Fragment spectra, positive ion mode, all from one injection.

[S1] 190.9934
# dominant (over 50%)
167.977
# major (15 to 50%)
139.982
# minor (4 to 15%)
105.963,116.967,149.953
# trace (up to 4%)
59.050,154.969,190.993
Reads as inorganic or metal-containing ion. It comes off at 7.9 min.

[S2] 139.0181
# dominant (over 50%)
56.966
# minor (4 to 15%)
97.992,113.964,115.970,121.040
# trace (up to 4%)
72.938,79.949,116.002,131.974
Probably not a sample metabolite as such: calcium adduct ion, CaC4H7N2O+. This scan alone may not settle the call. It comes off at 7.4 min.

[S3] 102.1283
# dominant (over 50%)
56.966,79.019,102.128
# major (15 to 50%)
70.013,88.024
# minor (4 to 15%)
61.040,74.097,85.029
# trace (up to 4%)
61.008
Ion formula probably C6H16N+. The call may need more than this one scan. Some main peaks are unassigned, so the spectrum may be mixed. It comes off at 8.0 min.

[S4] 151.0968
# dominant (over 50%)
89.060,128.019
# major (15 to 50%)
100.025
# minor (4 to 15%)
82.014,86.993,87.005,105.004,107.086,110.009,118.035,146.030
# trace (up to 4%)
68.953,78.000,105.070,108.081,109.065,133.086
[M+H]+ of C6H14O4, probably Triethylene glycol, OCCOCCOCCO. Some main peaks are unassigned, so the spectrum may be mixed. It comes off at 7.9 min.

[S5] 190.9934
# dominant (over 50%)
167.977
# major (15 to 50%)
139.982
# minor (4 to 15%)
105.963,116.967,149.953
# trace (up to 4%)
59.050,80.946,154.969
Reads as inorganic or metal-containing ion. It comes off at 7.4 min.

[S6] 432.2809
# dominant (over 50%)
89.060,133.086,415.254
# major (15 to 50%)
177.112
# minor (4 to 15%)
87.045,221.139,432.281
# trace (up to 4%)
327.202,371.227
[M+NH4]+ of C18H38O10, probably Nonaethylene glycol, OCCOCCOCCOCCOCCOCCOCCOCCOCCO. Likely class: Organooxygen compounds. It comes off at 8.1 min.
Candidates for C18H38O10 [M+NH4]+, with the chance of each: 88% Nonaethylene glycol, OCCOCCOCCOCCOCCOCCOCCOCCOCCO | 12% none of these
Peak formulas, by exact mass: m/z 432.281 C18H42NO10+ (precursor) | m/z 415.254 C18H39O10+ loss of NH3 | m/z 221.139 C10H21O5+ (*CCOCCOCCOCCOCCO) | m/z 177.112 C8H17O4+ (*CCOCCOCCOCCO) | m/z 133.086 C6H13O3+ (*CCOCCOCCO) | m/z 89.060 C4H9O2+ (*CCOCCO) | m/z 87.045 C4H7O2+

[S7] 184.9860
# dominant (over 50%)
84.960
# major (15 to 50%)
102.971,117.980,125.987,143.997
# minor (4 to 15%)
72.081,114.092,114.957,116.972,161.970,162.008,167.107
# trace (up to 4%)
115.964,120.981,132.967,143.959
Reads as inorganic or metal-containing ion. It comes off at 7.9 min.

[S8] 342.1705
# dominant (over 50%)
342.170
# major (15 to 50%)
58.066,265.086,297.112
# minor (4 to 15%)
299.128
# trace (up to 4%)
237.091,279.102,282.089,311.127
Ion formula C20H24NO4+; adduct and structure open. It comes off at 8.0 min.
Candidates for C20H23NO4 [M+H]+, with the chance of each: 30% Magnoflorine, COc1cc2c3c(c1[O-])-c1c(ccc(OC)c1O)CC3[N+](C)(C)CC2 | 70% none of these
Peak formulas, by exact mass: m/z 342.170 C20H24NO4+ (precursor) | m/z 299.128 C18H19O4+ loss of C2H5N | m/z 297.112 C18H17O4+ loss of C2H7N | m/z 282.089 C17H14O4+• | m/z 265.086 C17H13O3+ loss of C3H11NO | m/z 237.091 C16H13O2+ | m/z 58.066 C3H8N+

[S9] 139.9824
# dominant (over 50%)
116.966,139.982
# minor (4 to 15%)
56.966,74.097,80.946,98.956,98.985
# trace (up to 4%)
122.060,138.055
Reads as inorganic or metal-containing ion. It comes off at 8.2 min.

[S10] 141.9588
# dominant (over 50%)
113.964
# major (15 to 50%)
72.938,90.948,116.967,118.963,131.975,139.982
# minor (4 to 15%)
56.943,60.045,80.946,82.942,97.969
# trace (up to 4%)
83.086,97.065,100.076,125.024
Reads as inorganic or metal-containing ion. It comes off at 8.2 min.

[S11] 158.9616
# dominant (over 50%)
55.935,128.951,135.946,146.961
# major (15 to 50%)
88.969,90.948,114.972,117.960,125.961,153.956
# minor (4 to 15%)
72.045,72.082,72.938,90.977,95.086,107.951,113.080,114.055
Reads as inorganic or metal-containing ion. It comes off at 7.7 min.

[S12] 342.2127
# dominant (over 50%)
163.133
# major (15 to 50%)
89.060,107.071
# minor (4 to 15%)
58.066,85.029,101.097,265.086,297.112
Likely CCCCOCCOCCOC1OC(CO)C(O)C(O)C1O or a close isomer (C14H28O8, [M+NH4]+). It comes off at 8.4 min.
Candidates for C14H28O8 [M+NH4]+, with the chance of each: 73% CCCCOCCOCCOC1OC(CO)C(O)C(O)C1O | 27% none of these
Peak formulas, by exact mass: m/z 163.133 C8H19O3+ | m/z 107.071 C4H11O3+ | m/z 101.097 C6H13O+ | m/z 89.060 C4H9O2+ | m/z 85.029 C4H5O2+

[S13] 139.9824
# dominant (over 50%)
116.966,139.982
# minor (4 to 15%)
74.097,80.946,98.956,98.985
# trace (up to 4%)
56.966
Reads as inorganic or metal-containing ion. This scan alone may not settle the call. It comes off at 7.6 min.

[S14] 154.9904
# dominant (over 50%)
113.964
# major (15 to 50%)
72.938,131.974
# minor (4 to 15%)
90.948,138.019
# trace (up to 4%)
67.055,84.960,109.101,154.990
Reads as inorganic or metal-containing ion. It comes off at 8.0 min.

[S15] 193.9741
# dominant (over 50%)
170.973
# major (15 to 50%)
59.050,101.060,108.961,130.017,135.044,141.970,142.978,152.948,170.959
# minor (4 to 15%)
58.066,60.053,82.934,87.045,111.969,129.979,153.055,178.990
No formula scored well. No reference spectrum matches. It comes off at 7.8 min.

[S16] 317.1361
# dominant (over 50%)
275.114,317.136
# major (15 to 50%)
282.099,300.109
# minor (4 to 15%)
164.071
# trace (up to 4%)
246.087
Mass differences fit NH3 to 300.109, H2O + NH3 to 282.099. Formula candidates: C14H25N2O2S2+, score 0.29. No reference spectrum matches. It comes off at 7.7 min.

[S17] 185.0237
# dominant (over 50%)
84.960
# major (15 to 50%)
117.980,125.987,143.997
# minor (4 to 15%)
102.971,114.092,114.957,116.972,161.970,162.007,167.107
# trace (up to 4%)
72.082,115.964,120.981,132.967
Reads as inorganic or metal-containing ion. It comes off at 7.7 min.

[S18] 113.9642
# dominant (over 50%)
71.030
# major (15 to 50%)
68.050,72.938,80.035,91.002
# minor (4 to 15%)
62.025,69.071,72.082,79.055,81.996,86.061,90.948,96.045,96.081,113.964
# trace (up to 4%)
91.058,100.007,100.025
Probably not a sample metabolite as such: iron adduct ion, FeC2H4NO+. This scan alone may not settle the call. It comes off at 7.9 min.

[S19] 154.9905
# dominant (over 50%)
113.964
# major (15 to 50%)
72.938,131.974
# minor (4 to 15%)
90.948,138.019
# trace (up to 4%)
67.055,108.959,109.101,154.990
Reads as inorganic or metal-containing ion. It comes off at 7.4 min.

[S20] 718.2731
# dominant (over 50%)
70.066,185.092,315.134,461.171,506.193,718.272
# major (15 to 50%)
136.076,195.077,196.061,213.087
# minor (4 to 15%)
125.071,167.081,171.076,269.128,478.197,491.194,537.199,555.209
Small ions: 171.076 C7H11N2O3+, 167.081 C8H11N2O2+, 136.076 C8H10NO+, 125.071 C6H9N2O+. Formula candidates: C36H40N5O11+, score 0.29. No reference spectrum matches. It comes off at 8.3 min.

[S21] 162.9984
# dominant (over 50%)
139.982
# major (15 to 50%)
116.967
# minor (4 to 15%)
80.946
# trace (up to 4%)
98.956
Reads as inorganic or metal-containing ion. It comes off at 7.7 min.

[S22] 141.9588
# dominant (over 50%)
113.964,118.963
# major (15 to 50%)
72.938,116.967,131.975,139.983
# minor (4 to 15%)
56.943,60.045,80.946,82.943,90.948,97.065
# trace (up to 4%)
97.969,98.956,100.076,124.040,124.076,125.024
Reads as inorganic or metal-containing ion. It comes off at 7.9 min.

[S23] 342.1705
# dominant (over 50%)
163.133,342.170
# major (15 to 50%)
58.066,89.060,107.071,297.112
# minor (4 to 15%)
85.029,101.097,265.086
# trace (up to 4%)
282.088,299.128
Ion formula C20H24NO4+; adduct and structure open. It comes off at 8.3 min.
Peak formulas, by exact mass: m/z 342.170 C20H24NO4+ (precursor) | m/z 297.112 C18H17O4+ loss of C2H7N | m/z 265.086 C17H13O3+ loss of C3H11NO | m/z 107.071 C4H11O3+ | m/z 101.097 C6H13O+ | m/z 85.029 C4H5O2+ | m/z 58.066 C3H8N+

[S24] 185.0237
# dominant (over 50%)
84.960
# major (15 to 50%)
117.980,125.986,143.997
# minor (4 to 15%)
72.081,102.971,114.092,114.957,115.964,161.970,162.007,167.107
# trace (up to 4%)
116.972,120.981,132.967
Reads as inorganic or metal-containing ion. It comes off at 8.1 min.

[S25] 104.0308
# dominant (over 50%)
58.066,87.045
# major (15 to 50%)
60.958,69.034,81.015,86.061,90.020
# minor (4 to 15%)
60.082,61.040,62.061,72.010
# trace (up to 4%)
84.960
No formula scored well. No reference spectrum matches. It comes off at 7.9 min.

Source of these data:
Organism or sample type: Piper methysticum
MS platform: Q Exactive
Material: leaf
Strain: Issa
Data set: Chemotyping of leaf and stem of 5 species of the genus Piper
